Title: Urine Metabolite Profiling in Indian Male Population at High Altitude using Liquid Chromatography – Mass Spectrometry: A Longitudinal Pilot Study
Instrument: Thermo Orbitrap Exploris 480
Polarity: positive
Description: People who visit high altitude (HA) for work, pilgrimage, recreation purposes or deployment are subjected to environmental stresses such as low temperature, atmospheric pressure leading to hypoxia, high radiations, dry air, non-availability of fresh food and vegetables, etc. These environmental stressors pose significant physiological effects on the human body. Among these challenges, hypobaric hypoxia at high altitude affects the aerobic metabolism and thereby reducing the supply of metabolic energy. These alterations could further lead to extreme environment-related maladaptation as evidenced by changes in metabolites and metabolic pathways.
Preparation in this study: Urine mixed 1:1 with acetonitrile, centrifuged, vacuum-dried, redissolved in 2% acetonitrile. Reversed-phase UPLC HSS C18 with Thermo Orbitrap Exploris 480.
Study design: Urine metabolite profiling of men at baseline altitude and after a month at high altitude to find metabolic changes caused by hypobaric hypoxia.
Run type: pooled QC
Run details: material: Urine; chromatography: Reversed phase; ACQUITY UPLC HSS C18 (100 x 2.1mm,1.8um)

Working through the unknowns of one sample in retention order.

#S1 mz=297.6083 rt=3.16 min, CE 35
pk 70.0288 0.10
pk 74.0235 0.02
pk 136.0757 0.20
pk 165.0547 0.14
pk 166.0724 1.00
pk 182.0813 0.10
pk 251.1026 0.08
By mass alone: 70.0288 C3H4NO+. Formula: undetermined. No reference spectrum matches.

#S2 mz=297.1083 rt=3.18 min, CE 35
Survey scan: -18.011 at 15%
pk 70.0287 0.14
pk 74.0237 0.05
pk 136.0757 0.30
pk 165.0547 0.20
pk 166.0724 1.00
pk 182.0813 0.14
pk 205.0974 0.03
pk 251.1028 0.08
By mass alone: 166.0724 C6H8N5O+, 136.0757 C8H10NO+, 70.0287 C3H4NO+. Commonly read as 136.0757 (tyrosine immonium), though other structures fit. Formula: undetermined. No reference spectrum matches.

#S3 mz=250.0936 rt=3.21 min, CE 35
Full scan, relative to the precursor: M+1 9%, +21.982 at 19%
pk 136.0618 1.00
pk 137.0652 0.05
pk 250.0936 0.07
Ion formula C10H12N5O3+; adduct and structure open.
Ranked candidates: Adenosine, Nc1ncnc2c1ncn2C1OC(CO)C(O)C1O as [M+H-H2O]+, p=30%; Nc1ncnc2c1ncn2C1OC(CO)C=C1O as [M+H]+, p=6%; Nc1ncnc2c1ncn2C1C=C(O)C(CO)O1 as [M+H]+ (in silico), p=4%; other, p=60%

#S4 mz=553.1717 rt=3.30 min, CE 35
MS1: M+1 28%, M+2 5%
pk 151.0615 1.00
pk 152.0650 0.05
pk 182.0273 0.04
By mass alone: 151.0615 C6H7N4O+. Ranked ion formulas (unconfirmed): C22H29N6O9S+ (100% of fragment height). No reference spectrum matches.

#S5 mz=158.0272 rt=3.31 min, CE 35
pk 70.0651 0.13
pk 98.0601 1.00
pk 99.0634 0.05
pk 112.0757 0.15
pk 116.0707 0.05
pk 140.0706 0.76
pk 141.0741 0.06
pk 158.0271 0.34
Best ion formula, uncertain: C6H8NO2S+. The spectrum may be mixed.
Ranked candidates for C6H7NO2S [M+H]+: Cc1ncsc1CC(=O)O, p=21%; other, p=79%

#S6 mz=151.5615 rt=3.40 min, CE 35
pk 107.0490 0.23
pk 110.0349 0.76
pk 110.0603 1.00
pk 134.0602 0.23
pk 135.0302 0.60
Formula: undetermined. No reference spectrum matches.

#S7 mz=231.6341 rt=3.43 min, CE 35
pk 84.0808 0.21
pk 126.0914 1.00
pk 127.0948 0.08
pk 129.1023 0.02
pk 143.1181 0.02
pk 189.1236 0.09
Formula: undetermined. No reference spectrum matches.

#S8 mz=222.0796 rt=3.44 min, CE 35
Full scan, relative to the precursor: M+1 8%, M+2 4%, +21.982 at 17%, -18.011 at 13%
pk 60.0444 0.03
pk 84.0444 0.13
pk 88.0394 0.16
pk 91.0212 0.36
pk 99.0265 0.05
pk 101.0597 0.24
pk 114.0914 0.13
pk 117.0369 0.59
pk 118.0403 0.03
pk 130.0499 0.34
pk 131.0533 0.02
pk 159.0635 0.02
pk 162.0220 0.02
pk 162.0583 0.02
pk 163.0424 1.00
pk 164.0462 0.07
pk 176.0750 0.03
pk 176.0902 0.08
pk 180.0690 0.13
Neutral losses: C2H2O to 180.0690. [M+H]+ of C8H15NO4S, probably N-Acetyl-S- (3-hydroxypropyl)-cysteine, CC(=O)NC(CSCCCO)C(=O)O. Likely class: Carboxylic acids and derivatives.
Ranked candidates for C8H15NO4S [M+H]+: N-Acetyl-S- (3-hydroxypropyl)-cysteine, CC(=O)NC(CSCCCO)C(=O)O, p=71%; N-Acetyl-S-(2-hydroxypropyl)-cysteine, CC(=O)NC(CSCC(C)O)C(=O)O, p=4%; other, p=25%

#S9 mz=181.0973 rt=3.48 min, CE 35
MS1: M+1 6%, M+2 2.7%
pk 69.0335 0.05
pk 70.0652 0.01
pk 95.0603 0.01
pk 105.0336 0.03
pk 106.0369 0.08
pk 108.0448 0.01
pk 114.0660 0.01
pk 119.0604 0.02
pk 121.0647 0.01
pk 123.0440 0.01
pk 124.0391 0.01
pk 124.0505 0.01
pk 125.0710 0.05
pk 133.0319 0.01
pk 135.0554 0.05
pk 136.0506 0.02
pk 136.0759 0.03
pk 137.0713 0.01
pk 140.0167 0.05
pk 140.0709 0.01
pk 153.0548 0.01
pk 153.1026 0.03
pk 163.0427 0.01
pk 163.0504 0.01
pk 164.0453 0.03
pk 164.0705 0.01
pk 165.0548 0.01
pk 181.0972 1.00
Neutral losses: NH3 to 164.0705, CO to 153.1026, CH3NO to 136.0759, C2H6O to 135.0554. Ion formula C9H13N2O2+; adduct and structure open. This ion alone may not settle the call.

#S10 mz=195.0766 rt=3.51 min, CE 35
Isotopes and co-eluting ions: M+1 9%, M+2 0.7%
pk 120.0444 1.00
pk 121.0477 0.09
Neutral losses: C2H5NO2 to 120.0444. 4-Aminohippuric acid, Nc1ccc(C(=O)NCC(=O)O)cc1; C9H10N2O3, [M+H]+. No standard was run.
Ranked candidates for C9H10N2O3 [M+H]+: 4-Aminohippuric acid, Nc1ccc(C(=O)NCC(=O)O)cc1, p=94%; other, p=6%

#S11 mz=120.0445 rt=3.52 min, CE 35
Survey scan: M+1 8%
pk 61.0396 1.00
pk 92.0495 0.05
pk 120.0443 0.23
Ion formula C7H6NO+; adduct and structure open. May be an in-source fragment. Much of the strong signal is not assigned to this ion.

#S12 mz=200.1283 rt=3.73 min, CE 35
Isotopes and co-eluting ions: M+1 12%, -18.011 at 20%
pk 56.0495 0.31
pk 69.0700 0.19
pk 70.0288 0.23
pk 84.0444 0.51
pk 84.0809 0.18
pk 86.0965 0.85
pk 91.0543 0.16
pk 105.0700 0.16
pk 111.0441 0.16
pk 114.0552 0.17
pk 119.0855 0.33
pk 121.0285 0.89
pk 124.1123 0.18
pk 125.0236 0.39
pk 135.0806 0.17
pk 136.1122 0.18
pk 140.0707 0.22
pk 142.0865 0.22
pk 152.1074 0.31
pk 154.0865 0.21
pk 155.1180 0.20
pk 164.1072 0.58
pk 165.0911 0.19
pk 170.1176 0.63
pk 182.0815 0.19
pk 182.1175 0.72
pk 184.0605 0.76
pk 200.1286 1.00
Neutral losses: H2O to 182.1175, CH2O to 170.1176, 2 H2O to 164.1072, C2H6O to 154.0865. Best ion formula, uncertain: C10H18NO3+.

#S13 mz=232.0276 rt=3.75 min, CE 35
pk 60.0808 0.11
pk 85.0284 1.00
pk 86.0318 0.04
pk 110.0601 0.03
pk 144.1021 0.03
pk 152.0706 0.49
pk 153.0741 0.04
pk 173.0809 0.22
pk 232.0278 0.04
Neutral losses: SO3 to 152.0706. [M+H]+ of C8H9NO5S, probably Paracetamol sulfate, CC(=O)Nc1ccc(OS(=O)(=O)O)cc1. Likely class: Organic sulfuric acids and derivatives. The spectrum may be mixed.
Ranked candidates for C8H9NO5S [M+H]+: Paracetamol sulfate, CC(=O)Nc1ccc(OS(=O)(=O)O)cc1, p=78%; other, p=22%

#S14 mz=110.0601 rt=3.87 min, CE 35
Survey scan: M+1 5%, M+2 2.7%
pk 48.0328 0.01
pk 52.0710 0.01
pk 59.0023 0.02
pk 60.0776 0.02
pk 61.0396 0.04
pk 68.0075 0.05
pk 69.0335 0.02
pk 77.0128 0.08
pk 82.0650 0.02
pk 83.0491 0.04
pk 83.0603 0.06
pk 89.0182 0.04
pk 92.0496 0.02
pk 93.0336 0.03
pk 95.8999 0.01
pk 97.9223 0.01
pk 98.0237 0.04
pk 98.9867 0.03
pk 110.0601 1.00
Neutral losses: NH3 to 93.0336, H2O to 92.0496, HCN to 83.0491, CO to 82.0650. Best ion formula, uncertain: C6H8NO+. May be an in-source fragment.

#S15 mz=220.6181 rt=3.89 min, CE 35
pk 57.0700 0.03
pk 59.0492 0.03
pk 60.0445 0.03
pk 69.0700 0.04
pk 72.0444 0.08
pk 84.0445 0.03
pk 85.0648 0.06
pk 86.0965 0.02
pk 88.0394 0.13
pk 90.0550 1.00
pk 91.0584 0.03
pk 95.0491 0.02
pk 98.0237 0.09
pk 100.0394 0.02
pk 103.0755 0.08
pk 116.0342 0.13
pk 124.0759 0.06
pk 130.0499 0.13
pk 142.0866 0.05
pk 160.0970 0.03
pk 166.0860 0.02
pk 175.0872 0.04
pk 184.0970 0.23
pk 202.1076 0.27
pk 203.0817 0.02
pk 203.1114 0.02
Formula: undetermined. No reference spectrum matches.

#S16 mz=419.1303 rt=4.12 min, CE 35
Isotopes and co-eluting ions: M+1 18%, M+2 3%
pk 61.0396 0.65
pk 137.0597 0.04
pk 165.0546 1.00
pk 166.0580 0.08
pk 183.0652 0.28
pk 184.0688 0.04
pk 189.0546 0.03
Ranked ion formulas (unconfirmed): C16H23N2O11+ (100% of fragment height). The first would be C16H22N2O11 as [M+H]+. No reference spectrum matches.

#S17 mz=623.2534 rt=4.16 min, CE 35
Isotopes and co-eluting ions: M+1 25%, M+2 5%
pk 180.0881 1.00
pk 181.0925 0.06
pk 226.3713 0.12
Ion formula C24H35N10O10+; adduct and structure open. Likely class: Purine nucleosides.
Ranked candidates for C12H17N5O5 [2M+H]+: N2,N2-Dimethylguanosine, CN(C)c1nc2c(ncn2C2OC(CO)C(O)C2O)c(=O)[nH]1, p=30%; other, p=70%

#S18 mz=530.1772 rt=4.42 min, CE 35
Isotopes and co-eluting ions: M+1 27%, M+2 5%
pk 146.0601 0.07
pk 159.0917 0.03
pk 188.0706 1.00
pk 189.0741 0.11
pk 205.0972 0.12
Ranked ion formulas (unconfirmed): C25H28N3O10+ (95% of fragment height). The first would be C25H27N3O10 as [M+H]+. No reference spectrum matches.

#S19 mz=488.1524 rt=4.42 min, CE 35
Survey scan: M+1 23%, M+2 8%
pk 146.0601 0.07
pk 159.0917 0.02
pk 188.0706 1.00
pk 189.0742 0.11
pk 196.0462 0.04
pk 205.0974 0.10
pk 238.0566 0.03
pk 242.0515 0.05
Ranked ion formulas (unconfirmed): C20H30N3O7S2+ (96% of fragment height). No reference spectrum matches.
